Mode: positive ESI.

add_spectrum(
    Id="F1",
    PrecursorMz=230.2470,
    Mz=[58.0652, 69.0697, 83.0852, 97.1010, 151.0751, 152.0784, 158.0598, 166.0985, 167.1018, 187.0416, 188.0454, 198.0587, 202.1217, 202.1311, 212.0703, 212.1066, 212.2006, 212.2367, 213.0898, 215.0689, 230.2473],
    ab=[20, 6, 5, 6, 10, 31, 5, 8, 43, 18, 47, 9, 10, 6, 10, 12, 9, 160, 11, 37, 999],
    annotation=["C3H8N+", "", "", "", "", "", "", "", "", "", "", "", "", "", "", "", "", "C14H30N+ (H2O lost)", "", "", "C14H32NO+ precursor"]
)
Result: C14H32NO+; most likely C14H31NO as [M+H]+. No structure assigned. Retention 895 s.

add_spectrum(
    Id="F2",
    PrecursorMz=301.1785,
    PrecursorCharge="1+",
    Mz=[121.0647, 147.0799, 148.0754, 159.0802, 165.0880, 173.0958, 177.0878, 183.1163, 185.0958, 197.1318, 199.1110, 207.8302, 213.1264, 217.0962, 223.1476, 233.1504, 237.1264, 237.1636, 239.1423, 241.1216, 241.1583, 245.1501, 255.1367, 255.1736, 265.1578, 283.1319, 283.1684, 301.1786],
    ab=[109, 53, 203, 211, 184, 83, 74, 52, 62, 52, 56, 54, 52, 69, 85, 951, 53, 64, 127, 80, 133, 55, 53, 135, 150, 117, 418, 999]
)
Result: Tentative composition C19H25O3+. Retention 895 s.

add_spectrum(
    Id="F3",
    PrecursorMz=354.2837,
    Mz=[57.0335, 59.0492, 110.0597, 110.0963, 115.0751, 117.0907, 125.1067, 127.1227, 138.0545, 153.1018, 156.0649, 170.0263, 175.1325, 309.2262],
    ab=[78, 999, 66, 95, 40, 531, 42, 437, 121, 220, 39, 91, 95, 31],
    annotation=["C3H5O+", "C3H7O+", "", "", "C6H11O2+", "C6H13O2+", "", "", "", "", "", "", "C9H19O3+", ""]
)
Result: C17H40NO6+; most likely C17H36O6 as [M+NH4]+. No structure assigned. Class: Organooxygen compounds. A better scan would help confirm this. Retention 907 s.
Chance of each structure for C17H36O6 [M+NH4]+: CCOCC(C)OCC(C)OCC(C)OCC(C)OCC(C)O, p=0.41 | CCOC(C)COC(C)COC(C)COC(C)COC(C)CO, p=0.27 | not listed, p=0.32

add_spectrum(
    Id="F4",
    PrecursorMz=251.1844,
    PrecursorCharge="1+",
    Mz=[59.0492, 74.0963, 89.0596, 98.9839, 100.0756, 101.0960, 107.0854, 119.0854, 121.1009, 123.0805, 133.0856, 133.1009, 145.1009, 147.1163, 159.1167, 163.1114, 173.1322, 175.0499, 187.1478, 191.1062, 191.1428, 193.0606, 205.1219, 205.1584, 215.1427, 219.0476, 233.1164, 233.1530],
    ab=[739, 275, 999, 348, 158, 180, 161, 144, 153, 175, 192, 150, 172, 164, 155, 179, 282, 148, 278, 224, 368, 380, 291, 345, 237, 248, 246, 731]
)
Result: Tentative composition C12H27O5+. Retention 910 s.

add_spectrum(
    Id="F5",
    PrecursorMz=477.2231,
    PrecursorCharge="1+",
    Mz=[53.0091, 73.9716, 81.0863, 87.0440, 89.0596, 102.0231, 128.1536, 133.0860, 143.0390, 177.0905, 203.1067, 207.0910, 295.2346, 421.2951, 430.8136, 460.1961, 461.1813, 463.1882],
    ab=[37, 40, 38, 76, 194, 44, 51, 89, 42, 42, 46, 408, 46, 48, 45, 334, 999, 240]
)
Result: Precursor loses NH3 to 460.1961. Small ions: 133.0860 C6H13O3+, 89.0596 C4H9O2+, 87.0440 C4H7O2+. Retention 914 s.

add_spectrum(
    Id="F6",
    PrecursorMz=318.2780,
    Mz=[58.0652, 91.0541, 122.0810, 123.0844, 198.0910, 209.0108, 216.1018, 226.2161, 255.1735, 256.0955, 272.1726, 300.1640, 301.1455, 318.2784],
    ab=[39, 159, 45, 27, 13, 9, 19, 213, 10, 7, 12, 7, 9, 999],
    annotation=["C3H8N+", "C7H7+", "", "", "", "", "", "C14H28NO+ (C7H8 lost)", "", "", "", "", "", "C21H36NO+ precursor"]
)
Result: Tentative composition C21H36NO+. A better scan would help confirm this. Retention 914 s.

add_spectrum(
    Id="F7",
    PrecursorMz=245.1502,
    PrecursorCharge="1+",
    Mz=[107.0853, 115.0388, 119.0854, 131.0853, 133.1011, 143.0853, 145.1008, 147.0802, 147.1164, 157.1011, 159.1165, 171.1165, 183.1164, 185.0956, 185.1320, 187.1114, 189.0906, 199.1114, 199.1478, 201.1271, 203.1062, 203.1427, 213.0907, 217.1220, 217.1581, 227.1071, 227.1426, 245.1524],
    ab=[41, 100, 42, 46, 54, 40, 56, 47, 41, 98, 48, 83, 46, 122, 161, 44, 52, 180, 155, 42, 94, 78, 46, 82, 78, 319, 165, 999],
    annotation=["C8H11+", "", "C9H11+", "C10H11+", "C10H13+", "C11H11+", "C11H13+", "C10H11O+ (C6H10O lost)", "C11H15+ (C5H6O2 lost)", "C12H13+ (C4H8O2 lost)", "C12H15+ (C4H6O2 lost)", "C13H15+ (C3H6O2 lost)", "C14H15+ (C2H6O2 lost)", "C13H13O+ (C3H8O lost)", "C14H17+ (C2H4O2 lost)", "C13H15O+ (C3H6O lost)", "C12H13O2+ (C4H8 lost)", "C14H15O+ (C2H6O lost)", "C15H19+ (CH2O2 lost)", "C14H17O+ (C2H4O lost)", "C13H15O2+ (C3H6 lost)", "C14H19O+ (C2H2O lost)", "", "C14H17O2+ (C2H4 lost)", "C15H21O+ (CO lost)", "", "C16H19O+ (H2O lost)", "C16H21O2+ precursor"]
)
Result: Tentative composition C16H21O2+. Retention 915 s.

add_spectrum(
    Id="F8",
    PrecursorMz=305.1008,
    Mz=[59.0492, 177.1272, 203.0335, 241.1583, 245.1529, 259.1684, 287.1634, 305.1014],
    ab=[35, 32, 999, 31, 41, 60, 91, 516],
    annotation=["", "", "C11H7O4+", "", "", "", "", "C16H17O6+ precursor"]
)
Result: [M+H]+ of C16H16O6; a weak lead is Oxypeucedanin, CC(C)(O)C(O)COc1c2ccoc2cc2oc(=O)ccc12 or something close to it. Retention 918 s.
Chance of each structure for C16H16O6 [M+H]+: Oxypeucedanin, CC(C)(O)C(O)COc1c2ccoc2cc2oc(=O)ccc12, p=0.18 | not listed, p=0.82

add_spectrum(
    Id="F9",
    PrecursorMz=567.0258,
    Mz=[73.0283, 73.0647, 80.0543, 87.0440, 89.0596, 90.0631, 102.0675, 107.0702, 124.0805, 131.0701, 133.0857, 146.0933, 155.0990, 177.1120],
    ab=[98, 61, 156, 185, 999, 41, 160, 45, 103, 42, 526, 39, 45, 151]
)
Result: Small ions: 89.0596 C4H9O2+, 87.0440 C4H7O2+, 73.0283 C3H5O2+. Retention 920 s.

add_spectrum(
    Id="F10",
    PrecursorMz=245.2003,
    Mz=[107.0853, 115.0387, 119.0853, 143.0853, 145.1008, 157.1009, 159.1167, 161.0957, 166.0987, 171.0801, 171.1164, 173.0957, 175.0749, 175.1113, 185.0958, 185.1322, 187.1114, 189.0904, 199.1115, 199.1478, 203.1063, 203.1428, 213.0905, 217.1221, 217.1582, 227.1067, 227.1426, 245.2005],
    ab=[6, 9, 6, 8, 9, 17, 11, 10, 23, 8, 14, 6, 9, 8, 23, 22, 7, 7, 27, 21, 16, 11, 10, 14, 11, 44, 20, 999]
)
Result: Small ions: 171.1164 C13H15+, 159.1167 C12H15+, 157.1009 C12H13+, 145.1008 C11H13+, 143.0853 C11H11+, 119.0853 C9H11+, 107.0853 C8H11+. Retention 941 s.

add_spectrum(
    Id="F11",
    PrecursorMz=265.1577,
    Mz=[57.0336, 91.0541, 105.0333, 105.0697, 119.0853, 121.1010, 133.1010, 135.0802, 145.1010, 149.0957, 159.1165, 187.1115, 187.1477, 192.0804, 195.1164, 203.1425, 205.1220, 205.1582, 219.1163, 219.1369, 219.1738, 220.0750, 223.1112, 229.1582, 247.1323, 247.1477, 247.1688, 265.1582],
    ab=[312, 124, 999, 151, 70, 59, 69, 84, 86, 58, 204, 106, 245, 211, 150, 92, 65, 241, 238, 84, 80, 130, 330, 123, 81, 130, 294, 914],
    annotation=["C3H5O+", "C7H7+", "C7H5O+", "C8H9+", "C9H11+", "C9H13+", "C10H13+", "C9H11O+", "C11H13+", "C10H13O+", "C12H15+", "C13H15O+ (C6H6 lost)", "", "", "C15H15+ (C4H6O lost)", "", "", "", "C17H15+ (C2H6O lost)", "", "", "", "C16H15O+ (C3H6 lost)", "", "", "C19H19+ (H2O lost)", "", "C19H21O+ precursor"]
)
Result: Tentative composition C19H21O+. Retention 947 s.

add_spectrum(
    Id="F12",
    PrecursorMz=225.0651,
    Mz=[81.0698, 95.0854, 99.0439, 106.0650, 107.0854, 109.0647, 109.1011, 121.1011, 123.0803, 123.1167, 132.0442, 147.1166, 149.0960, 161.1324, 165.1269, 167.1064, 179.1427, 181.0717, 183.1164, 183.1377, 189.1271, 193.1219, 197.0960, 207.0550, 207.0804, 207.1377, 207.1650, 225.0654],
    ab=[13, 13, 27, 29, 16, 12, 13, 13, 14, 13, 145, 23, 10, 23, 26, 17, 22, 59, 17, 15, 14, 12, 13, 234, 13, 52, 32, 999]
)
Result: Candidate ion formulas, none certain: C13H9N2O2+ (score 0.88, explains 37%). Top candidate: [M+H]+ of C13H8N2O2. Under C13H9N2O2+: peaks explained: 207.0550 C13H7N2O+, 132.0442 C8H6NO+. Precursor loses H2O to 207.0550. Retention 954 s.

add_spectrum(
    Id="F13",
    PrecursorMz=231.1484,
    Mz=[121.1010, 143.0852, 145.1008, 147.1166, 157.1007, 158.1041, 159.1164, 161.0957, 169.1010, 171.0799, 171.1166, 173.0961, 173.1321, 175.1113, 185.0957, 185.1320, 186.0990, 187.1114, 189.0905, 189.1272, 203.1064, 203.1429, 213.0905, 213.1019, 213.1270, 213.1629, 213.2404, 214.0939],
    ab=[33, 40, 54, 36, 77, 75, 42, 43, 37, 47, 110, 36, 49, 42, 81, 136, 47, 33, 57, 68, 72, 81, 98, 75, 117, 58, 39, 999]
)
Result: Small ions: 171.1166 C13H15+, 157.1007 C12H13+, 145.1008 C11H13+. Retention 963 s.

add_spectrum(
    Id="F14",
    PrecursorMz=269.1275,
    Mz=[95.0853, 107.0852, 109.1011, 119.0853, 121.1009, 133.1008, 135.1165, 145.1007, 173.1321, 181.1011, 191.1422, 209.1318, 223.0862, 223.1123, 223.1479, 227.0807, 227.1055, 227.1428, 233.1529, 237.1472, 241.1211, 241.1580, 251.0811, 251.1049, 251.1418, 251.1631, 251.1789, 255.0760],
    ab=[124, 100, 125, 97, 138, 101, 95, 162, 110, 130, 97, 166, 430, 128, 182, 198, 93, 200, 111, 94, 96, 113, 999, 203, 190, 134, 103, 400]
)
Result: Precursor loses C3H6 to 227.0807, C2H6O to 223.0862. Small ions: 173.1321 C13H17+, 145.1007 C11H13+, 135.1165 C10H15+, 133.1008 C10H13+, 121.1009 C9H13+, 119.0853 C9H11+, 109.1011 C8H13+, 107.0852 C8H11+, 95.0853 C7H11+. Retention 992 s.

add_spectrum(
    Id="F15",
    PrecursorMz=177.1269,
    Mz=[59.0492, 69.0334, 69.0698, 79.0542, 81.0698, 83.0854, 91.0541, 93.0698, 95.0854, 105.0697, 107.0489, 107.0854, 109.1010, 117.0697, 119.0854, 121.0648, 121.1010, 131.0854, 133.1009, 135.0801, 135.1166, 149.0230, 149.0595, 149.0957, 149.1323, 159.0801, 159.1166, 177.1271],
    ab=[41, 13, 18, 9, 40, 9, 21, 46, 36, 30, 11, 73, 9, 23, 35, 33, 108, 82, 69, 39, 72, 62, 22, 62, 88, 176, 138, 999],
    annotation=["C3H7O+", "C4H5O+", "C5H9+", "C6H7+ (C6H10O lost)", "C6H9+ (C6H8O lost)", "C6H11+ (C6H6O lost)", "C7H7+ (C5H10O lost)", "C7H9+ (C5H8O lost)", "C7H11+ (C5H6O lost)", "C8H9+ (C4H8O lost)", "C7H7O+ (C5H10 lost)", "C8H11+ (C4H6O lost)", "C8H13+ (C4H4O lost)", "C9H9+ (C3H8O lost)", "C9H11+ (C3H6O lost)", "C8H9O+ (C4H8 lost)", "C9H13+ (C3H4O lost)", "C10H11+ (C2H6O lost)", "C10H13+ (C2H4O lost)", "C9H11O+ (C3H6 lost)", "C10H15+ (C2H2O lost)", "", "", "C10H13O+ (C2H4 lost)", "C11H17+ (CO lost)", "", "C12H15+ (H2O lost)", "C12H17O+ precursor"]
)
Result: Ion formula C12H17O+; adduct and structure open. Retention 993 s.

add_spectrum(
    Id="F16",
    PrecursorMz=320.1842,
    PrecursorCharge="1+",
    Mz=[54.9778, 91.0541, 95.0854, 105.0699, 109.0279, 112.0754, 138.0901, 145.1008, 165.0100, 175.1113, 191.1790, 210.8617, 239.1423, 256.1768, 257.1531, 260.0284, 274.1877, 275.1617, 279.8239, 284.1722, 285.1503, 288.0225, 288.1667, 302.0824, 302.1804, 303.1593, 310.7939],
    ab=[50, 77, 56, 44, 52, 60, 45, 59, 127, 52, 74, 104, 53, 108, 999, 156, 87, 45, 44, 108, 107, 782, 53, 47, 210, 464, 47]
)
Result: Ion formula C18H26NO4+; adduct and structure open. Retention 998 s.

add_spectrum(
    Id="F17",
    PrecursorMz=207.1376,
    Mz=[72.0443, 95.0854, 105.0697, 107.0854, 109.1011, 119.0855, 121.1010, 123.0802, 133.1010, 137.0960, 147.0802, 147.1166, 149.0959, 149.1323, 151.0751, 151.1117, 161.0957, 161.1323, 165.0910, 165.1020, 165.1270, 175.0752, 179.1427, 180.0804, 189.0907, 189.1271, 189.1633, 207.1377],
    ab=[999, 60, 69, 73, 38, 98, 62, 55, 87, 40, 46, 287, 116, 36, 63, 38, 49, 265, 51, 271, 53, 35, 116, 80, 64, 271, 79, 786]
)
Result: Ion formula C13H19O2+; adduct and structure open. Retention 999 s.

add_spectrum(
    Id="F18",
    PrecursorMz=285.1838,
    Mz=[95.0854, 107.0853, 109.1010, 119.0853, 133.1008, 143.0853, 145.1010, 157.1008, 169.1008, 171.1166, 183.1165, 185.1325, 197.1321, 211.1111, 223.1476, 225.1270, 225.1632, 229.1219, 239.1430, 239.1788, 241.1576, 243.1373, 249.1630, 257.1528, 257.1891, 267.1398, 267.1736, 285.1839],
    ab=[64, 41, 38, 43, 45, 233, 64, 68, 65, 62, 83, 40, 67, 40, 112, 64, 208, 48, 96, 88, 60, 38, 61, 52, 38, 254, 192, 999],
    annotation=["C7H11+", "C8H11+", "C8H13+", "C9H11+", "C10H13+", "C11H11+", "C11H13+", "C12H13+", "C13H13+", "C13H15+", "C14H15+", "C14H17+", "C15H17+ (C4H8O2 lost)", "C15H15O+ (C4H10O lost)", "C17H19+ (C2H6O2 lost)", "C16H17O+ (C3H8O lost)", "C17H21+ (C2H4O2 lost)", "C15H17O2+ (C4H8 lost)", "C17H19O+ (C2H6O lost)", "C18H23+ (CH2O2 lost)", "C17H21O+ (C2H4O lost)", "C16H19O2+ (C3H6 lost)", "C19H21+ (2 H2O lost)", "C17H21O2+ (C2H4 lost)", "C18H25O+ (CO lost)", "", "C19H23O+ (H2O lost)", "C19H25O2+ precursor"]
)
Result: Ion formula C19H25O2+; adduct and structure open. Retention 1000 s.

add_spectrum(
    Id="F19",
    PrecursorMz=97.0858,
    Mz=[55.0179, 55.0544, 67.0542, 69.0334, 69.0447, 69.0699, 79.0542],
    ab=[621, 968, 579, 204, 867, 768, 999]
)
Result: Unassigned. Retention 1006 s.

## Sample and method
MS platform: Q Exactive HF
Method: LC-HRMS Q Exactive HF, positive mode
Extract: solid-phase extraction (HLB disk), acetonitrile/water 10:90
Setting: river, Luxembourg monitoring
Material: river surface water
Study: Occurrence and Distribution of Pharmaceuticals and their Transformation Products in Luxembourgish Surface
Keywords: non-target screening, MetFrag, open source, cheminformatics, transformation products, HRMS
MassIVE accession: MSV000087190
